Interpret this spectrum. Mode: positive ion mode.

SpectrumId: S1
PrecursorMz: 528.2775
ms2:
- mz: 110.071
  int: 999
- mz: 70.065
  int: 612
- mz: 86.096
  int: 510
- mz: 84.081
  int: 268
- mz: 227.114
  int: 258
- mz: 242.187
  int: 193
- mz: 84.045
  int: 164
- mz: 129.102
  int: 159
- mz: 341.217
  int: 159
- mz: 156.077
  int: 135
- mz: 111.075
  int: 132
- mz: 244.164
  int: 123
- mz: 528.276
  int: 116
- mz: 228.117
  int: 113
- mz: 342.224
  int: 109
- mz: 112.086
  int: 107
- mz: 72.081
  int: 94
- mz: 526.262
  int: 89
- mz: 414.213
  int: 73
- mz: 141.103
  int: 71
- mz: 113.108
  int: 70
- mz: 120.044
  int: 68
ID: Fragments with one fitting formula: 156.077 C6H10N3O2+, 129.102 C6H13N2O+, 113.108 C6H13N2+, 110.071 C5H8N3+, 86.096 C5H12N+, 84.081 C5H10N+, 72.081 C4H10N+, 70.065 C4H8N+. Often a marker: 110.071 (histidine immonium), 86.096 (leucine or isoleucine immonium), 84.081 (lysine or pipecolate immonium); isomers are possible. Retention time: 345 s.

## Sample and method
Sample origin: Pseudomonas aeruginosa
Acquired on: timsTOF Pro
Study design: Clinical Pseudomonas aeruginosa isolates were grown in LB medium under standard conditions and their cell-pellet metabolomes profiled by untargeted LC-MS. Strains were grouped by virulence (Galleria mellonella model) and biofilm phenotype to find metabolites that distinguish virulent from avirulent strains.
Extract: methanol
Medium: LB medium
Strain: isolate MHH16798
Method: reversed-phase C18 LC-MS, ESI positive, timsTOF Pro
Time: grown to OD600 about 2
Material: bacterial cell pellet
Dataset: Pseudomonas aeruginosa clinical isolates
